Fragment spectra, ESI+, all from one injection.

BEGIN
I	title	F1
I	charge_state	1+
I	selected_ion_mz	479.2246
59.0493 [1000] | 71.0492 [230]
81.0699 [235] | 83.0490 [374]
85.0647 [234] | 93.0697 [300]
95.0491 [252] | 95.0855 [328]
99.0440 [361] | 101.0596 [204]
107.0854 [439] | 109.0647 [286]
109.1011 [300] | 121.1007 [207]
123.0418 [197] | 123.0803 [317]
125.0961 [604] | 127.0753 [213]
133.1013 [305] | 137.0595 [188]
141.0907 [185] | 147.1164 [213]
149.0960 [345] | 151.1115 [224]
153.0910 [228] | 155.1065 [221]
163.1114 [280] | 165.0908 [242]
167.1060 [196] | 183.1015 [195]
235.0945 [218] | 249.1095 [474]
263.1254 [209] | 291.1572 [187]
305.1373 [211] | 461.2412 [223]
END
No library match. Ranked ion formulas (unconfirmed): C23H36NaO9+ (100% of fragment height). Fragments with one fitting formula: 165.0908 C10H13O2+, 163.1114 C11H15O+, 155.1065 C9H15O2+, 153.0910 C9H13O2+, 151.1115 C10H15O+, 149.0960 C10H13O+, 147.1164 C11H15+, 141.0907 C8H13O2+, 133.1013 C10H13+, 127.0753 C7H11O2+, 125.0961 C8H13O+, 123.0803 C8H11O+, 121.1007 C9H13+, 109.1011 C8H13+, 109.0647 C7H9O+, 107.0854 C8H11+, 101.0596 C5H9O2+, 99.0440 C5H7O2+, 95.0855 C7H11+, 95.0491 C6H7O+, 93.0697 C7H9+, 85.0647 C5H9O+, 83.0490 C5H7O+, 81.0699 C6H9+, 71.0492 C4H7O+, 59.0493 C3H7O+. Eluted at 5.0 min.

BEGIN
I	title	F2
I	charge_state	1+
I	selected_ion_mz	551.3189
59.0494 [44] C3H7O+ | 97.1011 [50] C7H13+
99.0440 [41] C5H7O2+ | 104.1070 [55]
107.0854 [48] C8H11+ | 123.0415 [85] C5H8NaO2+
125.0960 [96] C8H13O+ | 137.0599 [43] C8H9O2+
151.0735 [58] C7H12NaO2+ | 165.0893 [58] C8H14NaO2+
167.0689 [52] | 184.0729 [82] C9H12O4+•
189.1119 [74] C9H17O4+ | 191.1045 [61] C10H16NaO2+
193.1203 [51] C10H18NaO2+ | 207.0992 [47] C10H16NaO3+
225.1090 [65] C10H18NaO4+ | 227.1269 [79] C12H19O4+
249.1460 [61] C13H22NaO3+ | 251.1250 [151] C12H20NaO4+
265.1417 [41] | 291.1566 [50] C15H24NaO4+
293.1722 [40] C15H26NaO4+ | 309.1660 [65] C15H26NaO5+
335.1823 [541] C17H28NaO5+ | 336.1860 [62]
349.1979 [95] C18H30NaO5+ | 377.1920 [84] C19H30NaO6+
393.2251 [88] C20H34NaO6+ | 409.2186 [43] C20H34NaO7+
415.2331 [62] C21H35O8+ | 416.2353 [41]
435.2304 [66] | 451.2685 [40] C25H39O7+
533.3128 [59] | 551.3181 [1000] C28H48NaO9+ precursor
END
Ion formula probably C28H48NaO9+. (p = 0.69). Eluted at 5.0 min.

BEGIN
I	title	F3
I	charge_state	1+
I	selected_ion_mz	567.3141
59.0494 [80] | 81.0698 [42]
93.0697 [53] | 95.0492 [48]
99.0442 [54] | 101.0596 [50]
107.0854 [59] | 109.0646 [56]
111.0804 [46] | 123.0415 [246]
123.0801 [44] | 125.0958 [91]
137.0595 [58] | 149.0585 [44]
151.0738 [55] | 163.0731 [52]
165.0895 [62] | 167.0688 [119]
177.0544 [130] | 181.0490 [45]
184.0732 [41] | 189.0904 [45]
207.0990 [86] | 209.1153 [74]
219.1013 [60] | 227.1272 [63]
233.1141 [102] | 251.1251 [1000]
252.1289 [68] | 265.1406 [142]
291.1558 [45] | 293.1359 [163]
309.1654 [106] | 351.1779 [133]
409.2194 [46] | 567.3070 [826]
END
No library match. Formula: undetermined. Fragments with one fitting formula: 125.0958 C8H13O+, 109.0646 C7H9O+, 107.0854 C8H11+, 101.0596 C5H9O2+, 99.0442 C5H7O2+, 93.0697 C7H9+, 59.0494 C3H7O+. Eluted at 5.0 min.

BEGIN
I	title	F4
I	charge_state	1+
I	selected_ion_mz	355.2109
55.0545 [14] | 61.0285 [16]
67.0543 [13] | 71.0491 [11]
81.0698 [22] | 83.0854 [22]
93.0697 [41] C7H9+ | 95.0853 [24]
97.1010 [51] C7H13+ | 99.0442 [12]
99.0804 [12] | 105.0699 [12]
107.0854 [641] C8H11+ | 108.0887 [31]
109.0647 [13] | 109.1008 [14]
111.0803 [13] | 121.1010 [90] C9H13+
123.0803 [11] | 125.0960 [93] C8H13O+
135.0803 [14] | 137.0598 [14]
139.1118 [13] | 149.0959 [113] C10H13O+
153.0908 [20] | 167.1064 [1000] C10H15O2+
168.1099 [67] | 171.1015 [17]
189.1119 [144] C9H17O4+ | 323.0904 [13]
355.2118 [39] C19H31O6+ precursor
END
Likely formula C19H30O6 ([M+H]+, ion C19H31O6+). (p = 0.90). Eluted at 5.2 min.

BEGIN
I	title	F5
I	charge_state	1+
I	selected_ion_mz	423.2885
95.0853 [15] | 109.1010 [13]
125.0962 [11] | 183.1740 [16]
240.2318 [1000] C15H30NO+ | 241.2352 [104]
423.2876 [109] C20H43N2O5S+ precursor
END
[M+H]+ of C20H42N2O5S; probably CCCCCCCCCCCC(=O)NCCC[N+](C)(C)CC(O)CS(=O)(=O)[O-] or a near isomer. Likely class: Fatty Acyls. (p = 0.77). Eluted at 5.1 min.
Candidates for C20H42N2O5S [M+H]+, with the chance of each: 0.77 CCCCCCCCCCCC(=O)NCCC[N+](C)(C)CC(O)CS(=O)(=O)[O-]; 0.23 none of these

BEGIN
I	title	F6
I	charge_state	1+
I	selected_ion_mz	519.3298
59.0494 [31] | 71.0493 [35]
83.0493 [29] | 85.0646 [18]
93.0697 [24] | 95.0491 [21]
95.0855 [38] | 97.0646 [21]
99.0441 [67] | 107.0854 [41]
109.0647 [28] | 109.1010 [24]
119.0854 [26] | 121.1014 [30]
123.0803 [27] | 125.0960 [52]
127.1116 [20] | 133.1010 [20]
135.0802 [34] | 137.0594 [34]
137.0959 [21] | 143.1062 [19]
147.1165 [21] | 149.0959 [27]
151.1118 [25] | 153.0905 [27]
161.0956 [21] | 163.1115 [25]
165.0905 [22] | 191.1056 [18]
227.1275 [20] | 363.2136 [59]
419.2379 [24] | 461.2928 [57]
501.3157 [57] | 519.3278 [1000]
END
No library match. Formula: undetermined. Fragments with one fitting formula: 163.1115 C11H15O+, 151.1118 C10H15O+, 149.0959 C10H13O+, 147.1165 C11H15+, 143.1062 C8H15O2+, 137.0959 C9H13O+, 135.0802 C9H11O+, 133.1010 C10H13+, 127.1116 C8H15O+, 125.0960 C8H13O+, 123.0803 C8H11O+, 121.1014 C9H13+, 119.0854 C9H11+, 109.1010 C8H13+, 109.0647 C7H9O+, 107.0854 C8H11+, 99.0441 C5H7O2+, 97.0646 C6H9O+, 95.0855 C7H11+, 95.0491 C6H7O+, 93.0697 C7H9+, 85.0646 C5H9O+, 83.0493 C5H7O+, 71.0493 C4H7O+, 59.0494 C3H7O+. Eluted at 5.1 min.

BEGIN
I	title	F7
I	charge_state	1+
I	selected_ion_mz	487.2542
55.0546 [128] C4H7+ | 59.0494 [163] C3H7O+
67.0543 [165] C5H7+ | 81.0698 [195] C6H9+
83.0491 [110] C5H7O+ | 83.0855 [192] C6H11+
93.0698 [241] C7H9+ | 95.0855 [197] C7H11+
97.0648 [162] C6H9O+ | 97.1012 [433] C7H13+
99.0439 [239] C5H7O2+ | 107.0855 [320] C8H11+
109.0648 [160] C7H9O+ | 109.1011 [310] C8H13+
111.0804 [145] C7H11O+ | 119.0854 [130] C9H11+
121.1011 [158] C9H13+ | 123.0804 [163] C8H11O+
125.0960 [675] C8H13O+ | 133.1011 [362] C10H13+
135.0803 [116] C9H11O+ | 137.0960 [109] C9H13O+
149.0962 [164] C10H13O+ | 151.1114 [226] C10H15O+
153.0914 [150] C9H13O2+ | 155.1067 [115] C9H15O2+
161.0958 [175] C11H13O+ | 163.1115 [139] C11H15O+
167.1068 [119] C10H15O2+ | 173.1179 [145] C9H17O3+
179.1064 [157] C11H15O2+ | 189.1119 [469] C9H17O4+
227.1274 [1000] C12H19O4+ | 245.1372 [284] C12H21O5+
299.1482 [221] C15H23O6+ | 469.2428 [472] C24H37O9+
END
Ion formula probably C24H39O10+. Eluted at 5.1 min.

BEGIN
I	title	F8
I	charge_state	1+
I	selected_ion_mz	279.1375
67.0542 [46] C5H7+ | 81.0698 [84] C6H9+
91.0541 [44] C7H7+ | 93.0698 [51] C7H9+
95.0490 [40] C6H7O+ | 95.0854 [86] C7H11+
103.0541 [85] C8H7+ | 105.0697 [47] C8H9+
107.0490 [287] C7H7O+ | 107.0855 [41] C8H11+
109.0647 [64] C7H9O+ | 109.1010 [61] C8H13+
111.0803 [39] C7H11O+ | 117.0696 [101] C9H9+
119.0853 [44] C9H11+ | 121.1009 [40] C9H13+
123.0439 [40] C7H7O2+ | 131.0490 [950] C9H7O+
132.0570 [583] C9H8O+• | 133.0650 [133] C9H9O+
135.0803 [48] C9H11O+ | 143.0853 [48] C11H11+
145.0644 [44] C10H9O+ | 147.0801 [48] C10H11O+
149.0231 [179] | 149.0594 [52] C9H9O2+
151.1114 [40] | 159.0800 [45] C11H11O+
171.0798 [68] C12H11O+ | 185.0960 [68] C13H13O+
199.0751 [60] C13H11O2+ | 211.0751 [87] C14H11O2+
225.0906 [144] C15H13O2+ | 237.0906 [369] C16H13O2+
261.1845 [51] | 279.1368 [1000] C19H19O2+ precursor
END
Ion formula probably C19H19O2+. (p = 0.68). Eluted at 5.1 min.

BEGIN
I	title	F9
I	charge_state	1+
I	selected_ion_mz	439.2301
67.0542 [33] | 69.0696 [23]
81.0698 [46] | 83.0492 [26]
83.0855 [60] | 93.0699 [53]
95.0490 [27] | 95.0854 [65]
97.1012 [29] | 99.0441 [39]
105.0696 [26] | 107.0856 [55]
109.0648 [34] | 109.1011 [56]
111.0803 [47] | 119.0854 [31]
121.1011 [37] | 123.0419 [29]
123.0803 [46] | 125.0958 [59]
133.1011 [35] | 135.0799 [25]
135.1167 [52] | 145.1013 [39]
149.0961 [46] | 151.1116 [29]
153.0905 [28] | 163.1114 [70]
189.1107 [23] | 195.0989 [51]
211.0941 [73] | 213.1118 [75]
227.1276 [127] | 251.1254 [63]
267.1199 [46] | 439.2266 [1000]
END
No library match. Ranked ion formulas (unconfirmed): C21H36NaO8+ (100% of fragment height). Fragments with one fitting formula: 163.1114 C11H15O+, 151.1116 C10H15O+, 149.0961 C10H13O+, 145.1013 C11H13+, 135.1167 C10H15+, 135.0799 C9H11O+, 133.1011 C10H13+, 125.0958 C8H13O+, 123.0803 C8H11O+, 121.1011 C9H13+, 119.0854 C9H11+, 111.0803 C7H11O+, 109.1011 C8H13+, 109.0648 C7H9O+, 107.0856 C8H11+, 105.0696 C8H9+, 99.0441 C5H7O2+, 97.1012 C7H13+, 95.0854 C7H11+, 95.0490 C6H7O+, 93.0699 C7H9+, 83.0855 C6H11+, 83.0492 C5H7O+, 81.0698 C6H9+, 69.0696 C5H9+, 67.0542 C5H7+. Eluted at 5.1 min.

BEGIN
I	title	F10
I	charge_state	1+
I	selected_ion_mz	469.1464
55.0545 [10] C4H7+ | 67.0543 [10] C5H7+
81.0698 [15] C6H9+ | 83.0854 [12] C6H11+
91.0540 [7] C7H7+ | 93.0699 [11] C7H9+
95.0491 [7] C6H7O+ | 95.0855 [11] C7H11+
97.0648 [6] C6H9O+ | 97.1011 [33] C7H13+
99.0440 [13] C5H7O2+ | 105.0696 [7] C8H9+
107.0854 [15] C8H11+ | 109.0647 [6] C7H9O+
109.1013 [8] C8H13+ | 111.0803 [8] C7H11O+
119.0854 [9] C9H11+ | 121.0648 [6] C8H9O+
123.0806 [6] C8H11O+ | 125.0960 [45] C8H13O+
129.0521 [17] C4H10NaO3+ | 133.1009 [20] C10H13+
135.0804 [8] C9H11O+ | 137.0963 [6] C9H13O+
151.1115 [9] C10H15O+ | 153.0907 [7] C9H13O2+
161.0959 [14] C11H13O+ | 179.1061 [8] C11H15O2+
189.0910 [6] C12H13O2+ | 189.1121 [31] C9H17O4+
225.1108 [12] | 227.1272 [21] C12H19O4+
233.0782 [25] C11H14NaO4+ | 277.0675 [12] C12H14NaO6+
381.0939 [9] C19H18NaO7+ | 469.1469 [1000] C23H26NaO9+ precursor
END
Ion formula probably C23H26NaO9+. (p = 0.67). Eluted at 5.1 min.

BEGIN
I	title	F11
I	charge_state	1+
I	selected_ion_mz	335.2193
55.0545 [8] C4H7+ | 67.0543 [7] C5H7+
69.0335 [6] C4H5O+ | 69.0698 [6] C5H9+
71.0492 [7] C4H7O+ | 81.0698 [17] C6H9+
85.0646 [11] C5H9O+ | 93.0699 [14] C7H9+
95.0490 [8] C6H7O+ | 95.0853 [18] C7H11+
97.0647 [6] C6H9O+ | 99.0440 [13] C5H7O2+
99.0801 [8] C6H11O+ | 105.0697 [8] C8H9+
107.0855 [17] C8H11+ | 109.0647 [11] C7H9O+
109.1011 [9] C8H13+ | 111.0804 [13] C7H11O+
119.0854 [10] C9H11+ | 121.1011 [10] C9H13+
123.0802 [11] C8H11O+ | 125.0959 [19] C8H13O+
127.1114 [9] C8H15O+ | 133.1009 [9] C10H13+
135.0803 [9] C9H11O+ | 135.1168 [6] C10H15+
145.1010 [9] C11H13+ | 147.1167 [9] C11H15+
149.0959 [10] C10H13O+ | 151.1115 [16] C10H15O+
153.0907 [7] C9H13O2+ | 299.2012 [8]
317.1734 [8] | 317.2088 [41] C18H30NaO3+
318.2105 [7] | 335.2189 [1000] C18H32NaO4+ precursor
END
Ion formula probably C18H32NaO4+. (p = 0.56). Eluted at 5.2 min.

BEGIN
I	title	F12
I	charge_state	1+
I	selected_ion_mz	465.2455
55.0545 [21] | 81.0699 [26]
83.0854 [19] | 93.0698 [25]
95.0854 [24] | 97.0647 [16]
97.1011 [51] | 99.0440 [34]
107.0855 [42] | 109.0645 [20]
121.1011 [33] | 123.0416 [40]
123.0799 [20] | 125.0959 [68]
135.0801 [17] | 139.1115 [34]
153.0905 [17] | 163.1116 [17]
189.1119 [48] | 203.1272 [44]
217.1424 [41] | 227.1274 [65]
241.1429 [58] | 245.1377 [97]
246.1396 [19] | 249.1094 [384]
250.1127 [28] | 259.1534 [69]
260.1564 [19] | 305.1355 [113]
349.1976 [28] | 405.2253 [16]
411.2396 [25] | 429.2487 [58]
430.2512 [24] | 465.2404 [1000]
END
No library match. Ranked ion formulas (unconfirmed): C23H38NaO8+ (92% of fragment height). Fragments with one fitting formula: 139.1115 C9H15O+, 125.0959 C8H13O+, 123.0799 C8H11O+, 121.1011 C9H13+, 109.0645 C7H9O+, 107.0855 C8H11+, 99.0440 C5H7O2+, 97.1011 C7H13+, 95.0854 C7H11+, 93.0698 C7H9+, 81.0699 C6H9+, 55.0545 C4H7+. Eluted at 5.0 min.

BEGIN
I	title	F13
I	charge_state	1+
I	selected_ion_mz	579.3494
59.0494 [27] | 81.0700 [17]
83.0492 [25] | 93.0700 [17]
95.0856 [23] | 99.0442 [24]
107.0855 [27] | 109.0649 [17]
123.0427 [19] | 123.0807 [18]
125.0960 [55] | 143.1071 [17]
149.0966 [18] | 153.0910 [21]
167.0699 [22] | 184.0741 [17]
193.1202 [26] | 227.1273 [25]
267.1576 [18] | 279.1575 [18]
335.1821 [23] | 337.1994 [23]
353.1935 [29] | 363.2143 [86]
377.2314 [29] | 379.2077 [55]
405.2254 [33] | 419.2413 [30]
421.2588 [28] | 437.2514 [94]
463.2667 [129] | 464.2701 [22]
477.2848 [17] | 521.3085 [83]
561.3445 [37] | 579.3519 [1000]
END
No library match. Ranked ion formulas (unconfirmed): C30H52NaO9+ (87% of fragment height). Fragments with one fitting formula: 153.0910 C9H13O2+, 125.0960 C8H13O+, 123.0807 C8H11O+, 109.0649 C7H9O+, 107.0855 C8H11+, 99.0442 C5H7O2+, 95.0856 C7H11+, 93.0700 C7H9+, 83.0492 C5H7O+, 81.0700 C6H9+, 59.0494 C3H7O+. Eluted at 5.1 min.

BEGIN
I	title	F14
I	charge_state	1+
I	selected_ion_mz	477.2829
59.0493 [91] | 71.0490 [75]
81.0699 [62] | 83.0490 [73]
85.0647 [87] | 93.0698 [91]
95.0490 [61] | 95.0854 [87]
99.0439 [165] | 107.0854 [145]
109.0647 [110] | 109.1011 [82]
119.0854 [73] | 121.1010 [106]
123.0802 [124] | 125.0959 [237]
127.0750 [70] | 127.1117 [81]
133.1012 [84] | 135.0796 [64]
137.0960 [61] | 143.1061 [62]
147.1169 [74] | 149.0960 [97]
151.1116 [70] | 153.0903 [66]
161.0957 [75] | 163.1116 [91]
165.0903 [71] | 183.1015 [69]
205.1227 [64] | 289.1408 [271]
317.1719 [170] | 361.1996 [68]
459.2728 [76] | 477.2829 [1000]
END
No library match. Ranked ion formulas (unconfirmed): C25H42NaO7+ (96% of fragment height). Losses from the precursor: H2O to 459.2728. Fragments with one fitting formula: 163.1116 C11H15O+, 151.1116 C10H15O+, 149.0960 C10H13O+, 147.1169 C11H15+, 143.1061 C8H15O2+, 137.0960 C9H13O+, 133.1012 C10H13+, 127.1117 C8H15O+, 127.0750 C7H11O2+, 125.0959 C8H13O+, 123.0802 C8H11O+, 121.1010 C9H13+, 119.0854 C9H11+, 109.1011 C8H13+, 109.0647 C7H9O+, 107.0854 C8H11+, 99.0439 C5H7O2+, 95.0854 C7H11+, 95.0490 C6H7O+, 93.0698 C7H9+, 85.0647 C5H9O+, 83.0490 C5H7O+, 81.0699 C6H9+, 71.0490 C4H7O+, 59.0493 C3H7O+. Eluted at 5.1 min.

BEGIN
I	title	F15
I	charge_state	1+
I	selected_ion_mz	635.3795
59.0495 [28] C3H7O+ | 81.0701 [25] C6H9+
93.0700 [30] C7H9+ | 97.1010 [43] C7H13+
99.0443 [34] C5H7O2+ | 107.0858 [28] C8H11+
109.1014 [30] C8H13+ | 111.0807 [24] C7H11O+
123.0422 [25] | 123.0808 [28] C8H11O+
125.0958 [83] C8H13O+ | 140.0684 [25]
149.0967 [25] C10H13O+ | 189.1120 [62] C9H17O4+
191.1060 [30] C12H15O2+ | 227.1271 [117] C12H19O4+
228.1321 [26] | 245.1373 [45] C12H21O5+
249.1473 [27] C15H21O3+ | 251.1255 [67]
291.1570 [41] | 309.1672 [92]
333.2071 [24] | 335.1813 [34]
349.1971 [55] | 351.2159 [25] C20H31O5+
393.2285 [34] | 411.1970 [41]
415.2335 [38] C21H35O8+ | 419.2422 [73] C24H35O6+
477.2854 [30] C27H41O7+ | 493.2789 [33] C27H41O8+
519.2919 [62] | 577.3322 [43]
617.3704 [40] | 635.3777 [1000] C35H55O10+ precursor
END
Likely formula C35H54O10 ([M+H]+, ion C35H55O10+). A better scan would help confirm this. (p = 0.74). Eluted at 5.1 min.
Candidates for C35H54O10 [M+H]+, with the chance of each: 0.31 C=C(C)C1CCC(C)=CC1c1c(OC(=O)COCCOCCOC)cc(CCCCC)cc1OC(=O)COCCOCCOC; 0.69 none of these

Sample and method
Source given for the study: built environment
Instrument: Q Exactive
Sample: extract: 50% ethanol; material: metal surface swab; method: C18 positive ESI Q Exactive Plus; setting: office building; surface location: MensRestroom_DoorHandle
Data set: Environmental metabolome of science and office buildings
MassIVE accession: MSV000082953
